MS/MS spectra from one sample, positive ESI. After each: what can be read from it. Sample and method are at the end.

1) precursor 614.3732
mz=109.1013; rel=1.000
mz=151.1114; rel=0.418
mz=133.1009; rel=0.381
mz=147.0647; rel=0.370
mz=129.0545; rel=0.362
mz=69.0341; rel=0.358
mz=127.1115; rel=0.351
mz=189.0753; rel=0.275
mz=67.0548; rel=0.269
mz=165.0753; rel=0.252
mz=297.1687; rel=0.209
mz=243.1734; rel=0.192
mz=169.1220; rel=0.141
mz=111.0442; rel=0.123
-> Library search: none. Formula: undetermined. Fragments with one fitting formula: 169.1220 C10H17O2+, 165.0753 C6H13O5+, 151.1114 C10H15O+, 147.0647 C6H11O4+, 133.1009 C10H13+, 129.0545 C6H9O3+, 127.1115 C8H15O+, 111.0442 C6H7O2+, 109.1013 C8H13+. Retention time: 2602 s.

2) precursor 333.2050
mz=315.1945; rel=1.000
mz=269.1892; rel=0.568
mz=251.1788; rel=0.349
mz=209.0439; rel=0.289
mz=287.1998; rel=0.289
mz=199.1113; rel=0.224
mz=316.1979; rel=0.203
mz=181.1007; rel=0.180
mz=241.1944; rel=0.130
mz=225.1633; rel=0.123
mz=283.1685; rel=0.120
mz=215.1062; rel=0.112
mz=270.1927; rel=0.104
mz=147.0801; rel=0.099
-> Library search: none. Formula: undetermined. Retention time: 2603 s.

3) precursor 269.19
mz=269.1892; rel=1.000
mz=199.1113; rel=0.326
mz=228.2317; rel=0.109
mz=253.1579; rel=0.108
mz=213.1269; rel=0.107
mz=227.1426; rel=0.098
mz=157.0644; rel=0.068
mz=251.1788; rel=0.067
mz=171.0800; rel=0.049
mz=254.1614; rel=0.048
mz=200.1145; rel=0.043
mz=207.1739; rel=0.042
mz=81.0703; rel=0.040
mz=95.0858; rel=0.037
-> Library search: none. Formula: undetermined. Fragments with one fitting formula: 95.0858 C7H11+. Retention time: 2603 s.

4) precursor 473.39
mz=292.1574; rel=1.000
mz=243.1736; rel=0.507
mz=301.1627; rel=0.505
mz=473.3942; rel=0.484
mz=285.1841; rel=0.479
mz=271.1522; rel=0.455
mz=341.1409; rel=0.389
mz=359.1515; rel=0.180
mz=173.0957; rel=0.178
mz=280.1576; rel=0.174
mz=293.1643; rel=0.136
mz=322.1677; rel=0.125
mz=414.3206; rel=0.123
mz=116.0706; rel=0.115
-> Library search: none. Formula: undetermined. Fragments with one fitting formula: 116.0706 C5H10NO2+. Retention time: 2608 s.

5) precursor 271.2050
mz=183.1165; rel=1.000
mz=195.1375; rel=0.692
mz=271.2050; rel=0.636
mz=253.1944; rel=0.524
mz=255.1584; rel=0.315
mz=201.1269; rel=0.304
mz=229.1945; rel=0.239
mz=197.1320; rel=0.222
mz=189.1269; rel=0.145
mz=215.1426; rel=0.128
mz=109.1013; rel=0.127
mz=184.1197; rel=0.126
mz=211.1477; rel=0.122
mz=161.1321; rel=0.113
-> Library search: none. Formula: undetermined. Fragments with one fitting formula: 161.1321 C12H17+, 109.1013 C8H13+. Retention time: 2608 s.

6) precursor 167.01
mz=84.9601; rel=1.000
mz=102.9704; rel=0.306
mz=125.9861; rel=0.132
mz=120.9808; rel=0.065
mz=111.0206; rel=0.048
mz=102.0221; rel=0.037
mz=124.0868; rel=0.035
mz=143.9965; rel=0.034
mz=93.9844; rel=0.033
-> Likely calcium adduct ion: CaC3H8N2O2Na+. Retention time: 2641 s.

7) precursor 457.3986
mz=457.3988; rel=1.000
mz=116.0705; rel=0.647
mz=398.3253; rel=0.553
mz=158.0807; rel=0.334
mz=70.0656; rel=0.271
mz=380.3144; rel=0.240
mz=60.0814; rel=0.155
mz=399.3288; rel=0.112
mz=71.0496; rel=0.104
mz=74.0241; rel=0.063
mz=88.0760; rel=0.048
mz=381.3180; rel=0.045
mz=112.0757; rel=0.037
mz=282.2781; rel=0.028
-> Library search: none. Formula: undetermined. Fragments with one fitting formula: 158.0807 C7H12NO3+, 116.0705 C5H10NO2+, 112.0757 C6H10NO+, 88.0760 C4H10NO+. Retention time: 2643 s.

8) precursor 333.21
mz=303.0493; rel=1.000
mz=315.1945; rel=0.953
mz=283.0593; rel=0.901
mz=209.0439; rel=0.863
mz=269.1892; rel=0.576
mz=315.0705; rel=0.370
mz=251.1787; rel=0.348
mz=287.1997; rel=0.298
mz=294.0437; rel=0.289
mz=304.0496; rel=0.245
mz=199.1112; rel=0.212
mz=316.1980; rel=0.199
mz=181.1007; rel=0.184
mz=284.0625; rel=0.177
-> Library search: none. Formula: undetermined. Retention time: 2645 s.

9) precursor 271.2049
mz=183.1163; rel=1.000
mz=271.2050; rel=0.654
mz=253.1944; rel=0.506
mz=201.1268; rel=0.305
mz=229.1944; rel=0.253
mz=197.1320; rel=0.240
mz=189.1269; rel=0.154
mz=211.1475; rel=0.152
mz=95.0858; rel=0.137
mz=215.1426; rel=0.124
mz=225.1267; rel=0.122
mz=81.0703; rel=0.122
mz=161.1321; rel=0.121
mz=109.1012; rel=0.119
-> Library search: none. Formula: undetermined. Fragments with one fitting formula: 161.1321 C12H17+, 109.1012 C8H13+, 95.0858 C7H11+. Retention time: 2651 s.

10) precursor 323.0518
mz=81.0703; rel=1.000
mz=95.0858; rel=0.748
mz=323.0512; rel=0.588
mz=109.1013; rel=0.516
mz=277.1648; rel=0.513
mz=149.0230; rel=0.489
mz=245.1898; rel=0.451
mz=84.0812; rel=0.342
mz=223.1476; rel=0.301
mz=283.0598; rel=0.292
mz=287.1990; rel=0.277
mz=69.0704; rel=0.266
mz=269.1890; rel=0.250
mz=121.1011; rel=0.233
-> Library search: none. Formula: undetermined. Fragments with one fitting formula: 109.1013 C8H13+, 95.0858 C7H11+. Retention time: 2652 s.

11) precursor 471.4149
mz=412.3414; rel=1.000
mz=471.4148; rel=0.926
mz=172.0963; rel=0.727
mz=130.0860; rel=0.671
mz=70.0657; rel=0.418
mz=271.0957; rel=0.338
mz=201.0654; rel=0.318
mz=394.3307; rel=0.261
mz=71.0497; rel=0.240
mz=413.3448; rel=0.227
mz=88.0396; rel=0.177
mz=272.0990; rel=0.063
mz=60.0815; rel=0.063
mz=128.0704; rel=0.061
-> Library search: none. Formula: undetermined. Fragments with one fitting formula: 172.0963 C8H14NO3+, 130.0860 C6H12NO2+, 128.0704 C6H10NO2+, 88.0396 C3H6NO2+. Retention time: 2678 s.

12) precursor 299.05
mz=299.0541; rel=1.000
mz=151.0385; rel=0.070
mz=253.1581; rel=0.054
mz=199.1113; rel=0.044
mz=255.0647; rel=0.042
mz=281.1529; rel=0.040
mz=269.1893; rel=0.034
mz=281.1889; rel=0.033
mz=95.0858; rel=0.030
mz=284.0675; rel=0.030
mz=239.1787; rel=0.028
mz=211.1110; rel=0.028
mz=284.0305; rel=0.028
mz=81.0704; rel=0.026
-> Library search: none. Formula: undetermined. Fragments with one fitting formula: 95.0858 C7H11+. Retention time: 2679 s.

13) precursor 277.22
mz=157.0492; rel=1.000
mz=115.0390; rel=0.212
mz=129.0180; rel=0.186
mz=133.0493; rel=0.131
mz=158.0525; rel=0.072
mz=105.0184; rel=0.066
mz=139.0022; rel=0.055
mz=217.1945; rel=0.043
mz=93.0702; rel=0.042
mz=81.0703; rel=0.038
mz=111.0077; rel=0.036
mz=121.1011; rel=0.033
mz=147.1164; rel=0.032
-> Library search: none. Formula: undetermined. Retention time: 2679 s.

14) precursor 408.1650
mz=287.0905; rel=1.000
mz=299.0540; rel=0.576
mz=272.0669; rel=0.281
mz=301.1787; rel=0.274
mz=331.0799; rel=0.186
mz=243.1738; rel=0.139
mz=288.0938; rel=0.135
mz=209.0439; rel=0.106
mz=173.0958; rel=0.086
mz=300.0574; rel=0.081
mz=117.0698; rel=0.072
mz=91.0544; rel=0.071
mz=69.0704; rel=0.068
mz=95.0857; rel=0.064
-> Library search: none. Formula: undetermined. Fragments with one fitting formula: 117.0698 C9H9+, 95.0857 C7H11+, 91.0544 C7H7+. Retention time: 2680 s.

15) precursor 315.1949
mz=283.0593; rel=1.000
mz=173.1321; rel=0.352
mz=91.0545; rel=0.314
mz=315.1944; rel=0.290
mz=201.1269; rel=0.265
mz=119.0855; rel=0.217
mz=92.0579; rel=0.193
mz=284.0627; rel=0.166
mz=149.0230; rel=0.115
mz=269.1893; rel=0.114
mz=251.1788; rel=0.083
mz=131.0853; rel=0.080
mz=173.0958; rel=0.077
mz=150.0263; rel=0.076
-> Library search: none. Formula: undetermined. Fragments with one fitting formula: 173.1321 C13H17+, 131.0853 C10H11+, 119.0855 C9H11+, 91.0545 C7H7+. Possible markers: 91.0545 (benzyl or tropylium). Retention time: 2682 s.

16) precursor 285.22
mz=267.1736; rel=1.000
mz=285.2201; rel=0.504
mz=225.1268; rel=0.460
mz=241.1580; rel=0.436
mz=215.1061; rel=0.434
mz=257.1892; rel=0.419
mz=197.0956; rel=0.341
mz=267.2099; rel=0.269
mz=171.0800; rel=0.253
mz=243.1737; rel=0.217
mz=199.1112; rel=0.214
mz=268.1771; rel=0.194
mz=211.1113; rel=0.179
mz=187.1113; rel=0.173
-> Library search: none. Formula: undetermined. Retention time: 2682 s.

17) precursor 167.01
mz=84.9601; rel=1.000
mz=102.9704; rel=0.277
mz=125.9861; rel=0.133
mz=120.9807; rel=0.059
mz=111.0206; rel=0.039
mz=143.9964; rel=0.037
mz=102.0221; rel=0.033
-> Likely calcium adduct ion: CaC3H8N2O2Na+. Retention time: 2683 s.

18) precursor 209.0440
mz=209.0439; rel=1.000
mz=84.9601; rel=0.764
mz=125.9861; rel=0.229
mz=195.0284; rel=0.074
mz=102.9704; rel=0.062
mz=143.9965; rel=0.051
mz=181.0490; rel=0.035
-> Likely inorganic or metal-containing ion. Retention time: 2684 s.

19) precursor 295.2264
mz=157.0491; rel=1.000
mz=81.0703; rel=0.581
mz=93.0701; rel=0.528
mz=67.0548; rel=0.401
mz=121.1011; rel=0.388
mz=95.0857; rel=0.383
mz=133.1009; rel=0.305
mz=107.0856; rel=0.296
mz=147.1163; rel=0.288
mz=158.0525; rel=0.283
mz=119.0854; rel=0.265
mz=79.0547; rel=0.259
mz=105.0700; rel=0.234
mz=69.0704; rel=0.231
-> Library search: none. Formula: undetermined. Fragments with one fitting formula: 147.1163 C11H15+, 133.1009 C10H13+, 119.0854 C9H11+, 107.0856 C8H11+, 105.0700 C8H9+, 95.0857 C7H11+, 93.0701 C7H9+. Retention time: 2685 s.

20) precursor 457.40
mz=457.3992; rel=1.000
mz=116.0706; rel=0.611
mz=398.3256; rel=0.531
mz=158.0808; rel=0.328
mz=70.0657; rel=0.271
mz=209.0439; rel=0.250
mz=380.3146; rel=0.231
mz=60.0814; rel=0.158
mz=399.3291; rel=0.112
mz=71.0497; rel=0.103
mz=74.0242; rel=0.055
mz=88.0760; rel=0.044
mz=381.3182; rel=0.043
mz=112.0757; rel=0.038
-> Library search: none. Formula: undetermined. Fragments with one fitting formula: 158.0808 C7H12NO3+, 116.0706 C5H10NO2+, 112.0757 C6H10NO+, 88.0760 C4H10NO+. Retention time: 2686 s.

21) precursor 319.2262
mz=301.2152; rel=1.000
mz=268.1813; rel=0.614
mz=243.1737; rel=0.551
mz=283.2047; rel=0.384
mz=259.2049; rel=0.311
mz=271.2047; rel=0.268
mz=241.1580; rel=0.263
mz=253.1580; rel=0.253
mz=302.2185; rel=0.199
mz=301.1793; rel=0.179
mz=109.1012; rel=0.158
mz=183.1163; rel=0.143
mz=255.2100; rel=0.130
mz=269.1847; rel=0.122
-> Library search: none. Formula: undetermined. Fragments with one fitting formula: 109.1012 C8H13+. Retention time: 2687 s.

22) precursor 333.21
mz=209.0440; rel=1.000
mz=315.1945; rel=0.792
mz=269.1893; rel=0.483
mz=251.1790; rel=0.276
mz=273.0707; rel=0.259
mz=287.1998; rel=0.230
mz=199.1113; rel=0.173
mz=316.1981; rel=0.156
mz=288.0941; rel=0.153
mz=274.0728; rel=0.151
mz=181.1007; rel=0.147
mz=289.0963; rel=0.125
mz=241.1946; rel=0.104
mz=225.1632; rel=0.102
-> Likely calcium adduct ion: CaC17H34O2Na+. Retention time: 2688 s.

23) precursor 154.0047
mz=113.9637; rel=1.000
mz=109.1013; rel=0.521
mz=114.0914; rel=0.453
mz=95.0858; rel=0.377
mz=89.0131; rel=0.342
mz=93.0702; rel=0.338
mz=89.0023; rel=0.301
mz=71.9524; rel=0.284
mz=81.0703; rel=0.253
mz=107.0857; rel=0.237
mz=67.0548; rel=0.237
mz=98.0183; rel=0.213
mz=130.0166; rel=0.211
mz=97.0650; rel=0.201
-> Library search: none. Formula: undetermined. Retention time: 2688 s.

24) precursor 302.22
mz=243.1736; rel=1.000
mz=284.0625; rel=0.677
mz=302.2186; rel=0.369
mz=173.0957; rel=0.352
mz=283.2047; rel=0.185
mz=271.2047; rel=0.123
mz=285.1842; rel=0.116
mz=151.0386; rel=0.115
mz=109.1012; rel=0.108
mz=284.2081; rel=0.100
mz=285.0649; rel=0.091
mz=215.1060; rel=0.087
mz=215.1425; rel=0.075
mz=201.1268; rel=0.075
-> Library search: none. Formula: undetermined. Fragments with one fitting formula: 109.1012 C8H13+. Retention time: 2689 s.

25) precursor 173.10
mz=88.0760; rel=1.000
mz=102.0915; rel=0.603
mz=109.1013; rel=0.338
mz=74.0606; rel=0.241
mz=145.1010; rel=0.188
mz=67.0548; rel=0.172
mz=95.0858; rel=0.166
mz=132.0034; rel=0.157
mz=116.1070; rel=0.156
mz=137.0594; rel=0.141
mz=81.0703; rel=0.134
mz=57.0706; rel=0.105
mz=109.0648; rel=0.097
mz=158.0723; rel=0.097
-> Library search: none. Formula: undetermined. Fragments with one fitting formula: 109.1013 C8H13+, 95.0858 C7H11+. Retention time: 2689 s.

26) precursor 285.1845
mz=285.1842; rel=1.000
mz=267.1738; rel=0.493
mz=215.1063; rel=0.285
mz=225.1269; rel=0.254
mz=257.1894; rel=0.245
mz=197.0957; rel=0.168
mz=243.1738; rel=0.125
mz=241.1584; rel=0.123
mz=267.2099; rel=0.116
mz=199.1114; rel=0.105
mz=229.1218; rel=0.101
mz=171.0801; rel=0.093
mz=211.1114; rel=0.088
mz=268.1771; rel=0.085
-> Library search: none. Formula: undetermined. Retention time: 2690 s.

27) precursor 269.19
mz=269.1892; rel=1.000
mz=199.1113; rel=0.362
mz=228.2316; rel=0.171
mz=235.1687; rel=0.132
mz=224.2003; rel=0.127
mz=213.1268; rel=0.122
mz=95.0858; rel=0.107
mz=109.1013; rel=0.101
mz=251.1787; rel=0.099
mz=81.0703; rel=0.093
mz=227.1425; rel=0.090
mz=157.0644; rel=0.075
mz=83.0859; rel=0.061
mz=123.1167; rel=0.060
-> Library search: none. Formula: undetermined. Fragments with one fitting formula: 123.1167 C9H15+, 109.1013 C8H13+, 95.0858 C7H11+. Retention time: 2692 s.

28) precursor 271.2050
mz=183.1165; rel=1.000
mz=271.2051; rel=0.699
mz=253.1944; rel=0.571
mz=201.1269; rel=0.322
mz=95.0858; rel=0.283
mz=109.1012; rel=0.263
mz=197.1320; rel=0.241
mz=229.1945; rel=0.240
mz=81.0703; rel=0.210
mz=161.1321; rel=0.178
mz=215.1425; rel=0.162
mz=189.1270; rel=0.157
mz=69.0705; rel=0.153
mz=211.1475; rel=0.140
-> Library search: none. Formula: undetermined. Fragments with one fitting formula: 161.1321 C12H17+, 109.1012 C8H13+, 95.0858 C7H11+. Retention time: 2693 s.

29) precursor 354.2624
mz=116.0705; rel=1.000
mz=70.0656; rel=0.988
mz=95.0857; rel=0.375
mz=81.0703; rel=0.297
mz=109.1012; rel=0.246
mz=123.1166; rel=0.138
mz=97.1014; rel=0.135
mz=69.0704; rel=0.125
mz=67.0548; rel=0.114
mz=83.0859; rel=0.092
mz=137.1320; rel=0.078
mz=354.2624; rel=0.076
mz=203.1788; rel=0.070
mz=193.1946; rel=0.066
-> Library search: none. Formula: undetermined. Fragments with one fitting formula: 137.1320 C10H17+, 123.1166 C9H15+, 116.0705 C5H10NO2+, 109.1012 C8H13+, 97.1014 C7H13+, 95.0857 C7H11+. Retention time: 2696 s.

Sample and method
Sample origin: Aspergillus wentii
Mass spectrometer: Q Exactive
Data set: FAC-MS A terreus
